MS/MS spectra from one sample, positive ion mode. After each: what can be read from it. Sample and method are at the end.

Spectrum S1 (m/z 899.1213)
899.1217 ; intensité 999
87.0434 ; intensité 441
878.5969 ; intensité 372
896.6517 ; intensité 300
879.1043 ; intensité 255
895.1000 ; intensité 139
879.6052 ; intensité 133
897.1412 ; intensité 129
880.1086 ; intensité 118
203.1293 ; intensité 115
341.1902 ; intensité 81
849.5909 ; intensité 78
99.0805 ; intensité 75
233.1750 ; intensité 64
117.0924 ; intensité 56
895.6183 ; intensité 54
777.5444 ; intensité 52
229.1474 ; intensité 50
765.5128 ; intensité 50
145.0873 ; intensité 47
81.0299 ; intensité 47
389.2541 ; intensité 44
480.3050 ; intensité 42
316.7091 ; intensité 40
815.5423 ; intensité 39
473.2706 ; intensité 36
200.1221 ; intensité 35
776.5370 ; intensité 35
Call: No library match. No formula scored well. Fragments with one fitting formula: 99.0805 C6H11O+, 87.0434 C4H7O2+. Elutes at 9.5 min.

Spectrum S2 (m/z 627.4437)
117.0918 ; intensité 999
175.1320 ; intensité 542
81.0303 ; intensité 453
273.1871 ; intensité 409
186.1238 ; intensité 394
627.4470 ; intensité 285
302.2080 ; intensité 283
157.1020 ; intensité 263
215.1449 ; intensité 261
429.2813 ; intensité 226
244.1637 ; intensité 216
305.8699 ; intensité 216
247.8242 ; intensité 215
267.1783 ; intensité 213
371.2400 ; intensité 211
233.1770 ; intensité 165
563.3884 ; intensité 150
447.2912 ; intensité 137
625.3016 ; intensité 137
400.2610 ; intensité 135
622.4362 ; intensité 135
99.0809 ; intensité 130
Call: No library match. No formula scored well. Fragments with one fitting formula: 117.0918 C6H13O2+, 99.0809 C6H11O+. Elutes at 9.5 min.

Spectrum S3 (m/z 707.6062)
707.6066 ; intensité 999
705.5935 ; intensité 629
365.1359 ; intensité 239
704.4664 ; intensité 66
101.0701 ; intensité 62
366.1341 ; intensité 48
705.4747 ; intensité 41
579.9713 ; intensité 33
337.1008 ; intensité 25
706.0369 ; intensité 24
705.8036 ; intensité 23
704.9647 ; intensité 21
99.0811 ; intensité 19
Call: Ion formula probably C44H80N2NaO3+. This ion alone may not settle the call. Elutes at 9.6 min.

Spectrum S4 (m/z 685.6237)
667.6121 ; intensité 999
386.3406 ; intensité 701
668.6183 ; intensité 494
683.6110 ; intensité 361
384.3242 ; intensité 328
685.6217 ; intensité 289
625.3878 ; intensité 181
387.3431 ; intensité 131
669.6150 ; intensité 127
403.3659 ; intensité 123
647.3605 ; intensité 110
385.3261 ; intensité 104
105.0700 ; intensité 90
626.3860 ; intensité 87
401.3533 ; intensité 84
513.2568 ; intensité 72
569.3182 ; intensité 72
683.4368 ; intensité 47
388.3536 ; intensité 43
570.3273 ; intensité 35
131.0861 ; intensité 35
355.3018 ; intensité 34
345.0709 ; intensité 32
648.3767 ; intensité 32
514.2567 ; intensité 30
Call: Ion formula probably C44H81N2O3+. Elutes at 9.6 min.
Chance of each structure for C44H80N2O3 [M+H]+: CCCCCCCCCCCCCCCCCC(=O)NCc1cccc(CNC(=O)CCCCCCCCCCC(O)CCCCCC)c1 26%; not listed 74%
Fragment ions: 685.6217: precursor; 667.6121: C44H79N2O2+ loss of H2O; 403.3659: C26H47N2O+; 401.3533: C26H45N2O+; 386.3406: C26H44NO+; 384.3242: C26H42NO+; 105.0700: C8H9+

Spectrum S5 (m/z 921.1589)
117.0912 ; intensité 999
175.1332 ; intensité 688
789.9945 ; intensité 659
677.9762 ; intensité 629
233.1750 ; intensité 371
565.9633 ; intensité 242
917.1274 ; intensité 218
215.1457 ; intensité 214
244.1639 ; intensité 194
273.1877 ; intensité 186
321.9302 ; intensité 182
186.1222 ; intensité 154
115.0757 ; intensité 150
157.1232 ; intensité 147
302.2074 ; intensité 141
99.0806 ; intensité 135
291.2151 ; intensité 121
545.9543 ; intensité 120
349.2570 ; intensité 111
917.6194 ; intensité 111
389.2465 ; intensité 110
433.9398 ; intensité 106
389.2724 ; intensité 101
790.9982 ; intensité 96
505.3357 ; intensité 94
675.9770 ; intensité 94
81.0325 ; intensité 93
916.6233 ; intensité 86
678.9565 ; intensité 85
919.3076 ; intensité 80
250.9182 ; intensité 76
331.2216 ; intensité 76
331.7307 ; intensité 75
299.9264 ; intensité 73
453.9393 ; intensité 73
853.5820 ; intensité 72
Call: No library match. No formula scored well. Fragments with one fitting formula: 117.0912 C6H13O2+, 115.0757 C6H11O2+, 99.0806 C6H11O+. Elutes at 9.5 min.

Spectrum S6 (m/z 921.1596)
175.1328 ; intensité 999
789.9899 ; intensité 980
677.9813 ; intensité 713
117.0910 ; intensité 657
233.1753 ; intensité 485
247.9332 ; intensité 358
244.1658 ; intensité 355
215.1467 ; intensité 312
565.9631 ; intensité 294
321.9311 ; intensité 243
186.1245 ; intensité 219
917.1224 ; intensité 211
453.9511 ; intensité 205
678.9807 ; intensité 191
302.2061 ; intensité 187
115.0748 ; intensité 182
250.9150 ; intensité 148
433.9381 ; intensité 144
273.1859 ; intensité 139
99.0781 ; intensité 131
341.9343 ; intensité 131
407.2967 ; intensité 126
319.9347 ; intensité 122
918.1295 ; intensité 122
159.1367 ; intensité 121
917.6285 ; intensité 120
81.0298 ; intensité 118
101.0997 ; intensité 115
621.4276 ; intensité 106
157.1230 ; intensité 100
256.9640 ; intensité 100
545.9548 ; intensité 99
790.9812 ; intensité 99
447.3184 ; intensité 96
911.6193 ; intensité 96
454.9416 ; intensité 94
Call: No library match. No formula scored well. Fragments with one fitting formula: 157.1230 C9H17O2+, 117.0910 C6H13O2+. Elutes at 9.5 min.

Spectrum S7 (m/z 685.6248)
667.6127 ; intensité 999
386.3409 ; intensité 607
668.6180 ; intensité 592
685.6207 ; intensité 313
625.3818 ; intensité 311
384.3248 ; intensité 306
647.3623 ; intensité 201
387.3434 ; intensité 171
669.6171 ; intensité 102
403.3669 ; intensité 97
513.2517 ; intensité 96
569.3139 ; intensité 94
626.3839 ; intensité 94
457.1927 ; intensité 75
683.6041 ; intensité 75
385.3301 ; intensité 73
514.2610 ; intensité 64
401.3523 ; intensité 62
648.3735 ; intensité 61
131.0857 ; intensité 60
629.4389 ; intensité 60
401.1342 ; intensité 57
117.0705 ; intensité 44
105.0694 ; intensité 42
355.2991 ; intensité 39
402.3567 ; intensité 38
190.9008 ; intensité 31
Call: Ion formula probably C44H81N2O3+. A better scan would help confirm this. Elutes at 9.6 min.
Fragment ions: 685.6207: precursor; 668.6180: C44H80N2O2+•; 667.6127: C44H79N2O2+ loss of H2O; 403.3669: C26H47N2O+; 401.3523: C26H45N2O+; 386.3409: C26H44NO+; 384.3248: C26H42NO+; 131.0857: C10H11+; 117.0705: C9H9+; 105.0694: C8H9+

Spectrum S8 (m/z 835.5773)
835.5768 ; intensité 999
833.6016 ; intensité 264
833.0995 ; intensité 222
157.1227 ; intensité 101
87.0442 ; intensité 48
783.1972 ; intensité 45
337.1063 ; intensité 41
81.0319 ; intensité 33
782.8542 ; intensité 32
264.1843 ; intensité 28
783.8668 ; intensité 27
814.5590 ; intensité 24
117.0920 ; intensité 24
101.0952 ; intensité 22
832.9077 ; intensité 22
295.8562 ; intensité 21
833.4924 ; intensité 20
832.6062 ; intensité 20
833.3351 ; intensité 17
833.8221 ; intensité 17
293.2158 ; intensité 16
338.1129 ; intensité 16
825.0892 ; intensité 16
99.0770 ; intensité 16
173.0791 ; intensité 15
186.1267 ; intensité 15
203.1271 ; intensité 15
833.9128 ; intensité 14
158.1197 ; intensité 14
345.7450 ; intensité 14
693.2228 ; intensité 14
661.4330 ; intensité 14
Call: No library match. No formula scored well. Fragments with one fitting formula: 157.1227 C9H17O2+, 87.0442 C4H7O2+. Elutes at 9.6 min.

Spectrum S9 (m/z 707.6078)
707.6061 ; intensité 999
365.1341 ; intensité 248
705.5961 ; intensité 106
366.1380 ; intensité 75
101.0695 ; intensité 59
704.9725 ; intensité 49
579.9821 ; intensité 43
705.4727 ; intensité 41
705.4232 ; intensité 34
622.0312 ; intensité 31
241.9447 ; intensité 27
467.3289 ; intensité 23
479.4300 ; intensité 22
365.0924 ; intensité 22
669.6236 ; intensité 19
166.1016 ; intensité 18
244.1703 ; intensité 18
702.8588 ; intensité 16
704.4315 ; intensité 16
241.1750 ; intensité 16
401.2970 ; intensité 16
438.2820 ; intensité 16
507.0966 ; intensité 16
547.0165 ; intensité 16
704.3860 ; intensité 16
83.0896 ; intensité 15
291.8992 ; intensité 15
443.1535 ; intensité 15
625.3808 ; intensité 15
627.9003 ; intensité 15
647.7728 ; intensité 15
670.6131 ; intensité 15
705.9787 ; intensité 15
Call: Ion formula probably C44H80N2NaO3+. This ion alone may not settle the call. Elutes at 9.6 min.

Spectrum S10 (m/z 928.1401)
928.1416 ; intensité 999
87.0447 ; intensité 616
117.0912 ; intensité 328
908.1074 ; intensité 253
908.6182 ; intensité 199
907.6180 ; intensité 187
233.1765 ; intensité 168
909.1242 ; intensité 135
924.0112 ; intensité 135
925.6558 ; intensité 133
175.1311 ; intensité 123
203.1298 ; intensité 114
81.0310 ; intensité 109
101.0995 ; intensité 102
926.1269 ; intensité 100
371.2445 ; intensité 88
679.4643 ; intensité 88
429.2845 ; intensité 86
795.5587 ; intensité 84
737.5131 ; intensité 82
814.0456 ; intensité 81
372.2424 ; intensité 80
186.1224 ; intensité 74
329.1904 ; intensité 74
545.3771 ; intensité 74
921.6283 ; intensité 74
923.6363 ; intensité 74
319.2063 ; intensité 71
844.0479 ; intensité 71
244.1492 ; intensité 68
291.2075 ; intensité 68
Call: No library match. No formula scored well. Fragments with one fitting formula: 117.0912 C6H13O2+, 87.0447 C4H7O2+. Elutes at 9.6 min.

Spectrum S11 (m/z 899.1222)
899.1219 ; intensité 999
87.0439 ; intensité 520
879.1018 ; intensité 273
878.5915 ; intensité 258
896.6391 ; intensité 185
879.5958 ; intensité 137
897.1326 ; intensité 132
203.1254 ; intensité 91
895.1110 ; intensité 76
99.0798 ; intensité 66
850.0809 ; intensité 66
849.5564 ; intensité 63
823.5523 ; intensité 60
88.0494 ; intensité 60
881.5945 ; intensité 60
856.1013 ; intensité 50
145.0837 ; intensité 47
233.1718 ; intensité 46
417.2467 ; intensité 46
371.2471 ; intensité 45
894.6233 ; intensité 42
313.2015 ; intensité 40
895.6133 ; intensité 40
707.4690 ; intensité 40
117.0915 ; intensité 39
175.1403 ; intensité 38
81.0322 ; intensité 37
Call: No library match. No formula scored well. Fragments with one fitting formula: 117.0915 C6H13O2+, 87.0439 C4H7O2+. Elutes at 9.5 min.

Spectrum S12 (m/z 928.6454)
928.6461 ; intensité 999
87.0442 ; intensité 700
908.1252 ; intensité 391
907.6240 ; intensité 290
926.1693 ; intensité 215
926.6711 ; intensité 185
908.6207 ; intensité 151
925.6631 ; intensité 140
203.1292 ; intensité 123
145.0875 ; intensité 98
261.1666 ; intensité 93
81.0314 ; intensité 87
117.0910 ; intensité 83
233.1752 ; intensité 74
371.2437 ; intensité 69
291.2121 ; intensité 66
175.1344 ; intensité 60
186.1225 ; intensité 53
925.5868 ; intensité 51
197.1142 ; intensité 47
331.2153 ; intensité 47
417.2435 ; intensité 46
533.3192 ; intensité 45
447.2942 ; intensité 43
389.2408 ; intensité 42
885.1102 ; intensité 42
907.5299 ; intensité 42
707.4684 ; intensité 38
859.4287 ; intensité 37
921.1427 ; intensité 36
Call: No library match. No formula scored well. Fragments with one fitting formula: 117.0910 C6H13O2+, 87.0442 C4H7O2+. Elutes at 9.6 min.

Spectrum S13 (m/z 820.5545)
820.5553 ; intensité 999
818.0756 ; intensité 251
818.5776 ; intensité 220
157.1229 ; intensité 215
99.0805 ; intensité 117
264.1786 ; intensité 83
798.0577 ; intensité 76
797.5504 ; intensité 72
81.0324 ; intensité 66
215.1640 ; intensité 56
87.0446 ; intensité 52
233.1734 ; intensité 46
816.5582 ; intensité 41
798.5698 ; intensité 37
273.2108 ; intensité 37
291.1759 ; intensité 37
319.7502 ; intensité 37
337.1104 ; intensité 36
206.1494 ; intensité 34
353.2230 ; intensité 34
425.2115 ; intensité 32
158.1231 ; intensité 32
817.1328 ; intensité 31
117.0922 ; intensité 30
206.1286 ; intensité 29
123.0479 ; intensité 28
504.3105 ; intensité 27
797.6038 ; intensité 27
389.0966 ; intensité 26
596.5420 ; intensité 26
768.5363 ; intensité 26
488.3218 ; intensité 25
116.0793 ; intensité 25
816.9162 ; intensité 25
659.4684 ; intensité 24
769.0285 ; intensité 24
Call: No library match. No formula scored well. Fragments with one fitting formula: 157.1229 C9H17O2+, 99.0805 C6H11O+, 87.0446 C4H7O2+. Elutes at 9.6 min.

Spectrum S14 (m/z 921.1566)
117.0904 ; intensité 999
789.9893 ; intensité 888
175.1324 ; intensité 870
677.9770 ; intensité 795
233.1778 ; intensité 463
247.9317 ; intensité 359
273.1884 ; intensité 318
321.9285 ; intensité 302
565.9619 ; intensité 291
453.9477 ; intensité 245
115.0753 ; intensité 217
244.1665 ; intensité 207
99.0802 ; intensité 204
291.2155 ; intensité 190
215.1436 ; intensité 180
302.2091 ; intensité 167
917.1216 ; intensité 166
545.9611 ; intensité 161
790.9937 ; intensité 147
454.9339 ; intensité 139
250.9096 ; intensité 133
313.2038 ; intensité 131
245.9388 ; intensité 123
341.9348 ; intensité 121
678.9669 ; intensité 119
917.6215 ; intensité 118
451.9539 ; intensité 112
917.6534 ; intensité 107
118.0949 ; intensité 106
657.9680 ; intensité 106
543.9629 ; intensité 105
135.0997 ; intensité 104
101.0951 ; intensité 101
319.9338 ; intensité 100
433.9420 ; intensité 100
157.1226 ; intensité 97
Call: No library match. No formula scored well. Fragments with one fitting formula: 157.1226 C9H17O2+, 115.0753 C6H11O2+. Elutes at 9.5 min.

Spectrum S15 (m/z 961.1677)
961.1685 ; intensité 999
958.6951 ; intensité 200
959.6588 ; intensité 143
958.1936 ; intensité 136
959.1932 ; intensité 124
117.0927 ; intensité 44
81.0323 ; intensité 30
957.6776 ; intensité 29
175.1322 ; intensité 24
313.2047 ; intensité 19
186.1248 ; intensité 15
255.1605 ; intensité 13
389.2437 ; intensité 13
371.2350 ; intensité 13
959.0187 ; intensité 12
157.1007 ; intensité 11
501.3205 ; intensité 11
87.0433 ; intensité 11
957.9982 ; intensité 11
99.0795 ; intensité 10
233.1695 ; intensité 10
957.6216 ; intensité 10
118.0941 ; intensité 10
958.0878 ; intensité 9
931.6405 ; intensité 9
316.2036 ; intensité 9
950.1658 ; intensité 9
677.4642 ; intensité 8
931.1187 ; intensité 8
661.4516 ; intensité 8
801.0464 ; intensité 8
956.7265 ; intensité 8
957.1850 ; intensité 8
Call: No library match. No formula scored well. Fragments with one fitting formula: 157.1007 C12H13+, 87.0433 C4H7O2+. Elutes at 9.7 min.

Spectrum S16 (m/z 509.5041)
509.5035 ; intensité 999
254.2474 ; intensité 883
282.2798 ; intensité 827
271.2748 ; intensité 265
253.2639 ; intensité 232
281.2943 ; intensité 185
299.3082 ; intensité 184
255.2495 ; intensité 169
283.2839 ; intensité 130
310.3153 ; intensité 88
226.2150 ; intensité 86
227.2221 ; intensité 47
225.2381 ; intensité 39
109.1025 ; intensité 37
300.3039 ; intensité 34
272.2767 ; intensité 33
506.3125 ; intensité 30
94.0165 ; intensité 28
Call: Likely N-[2-(tetradecanoylamino)ethyl]hexadecanamide, CCCCCCCCCCCCCCCC(=O)NCCNC(=O)CCCCCCCCCCCCC or a close isomer (C32H64N2O2, [M+H]+). Elutes at 9.7 min.
Chance of each structure for C32H64N2O2 [M+H]+: N-[2-(tetradecanoylamino)ethyl]hexadecanamide, CCCCCCCCCCCCCCCC(=O)NCCNC(=O)CCCCCCCCCCCCC 77%; not listed 23%
Fragment ions: 509.5035: precursor; 282.2798: C18H36NO+; 281.2943: C18H37N2+; 271.2748: C16H35N2O+; 254.2474: C16H32NO+; 253.2639: C16H33N2+; 226.2150: C14H28NO+

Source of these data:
Acquired on: maXis
Study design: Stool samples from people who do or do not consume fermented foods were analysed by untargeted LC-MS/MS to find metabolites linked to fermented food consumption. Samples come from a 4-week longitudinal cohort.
Run details: run type: blank
Dataset: Danone fermentation study
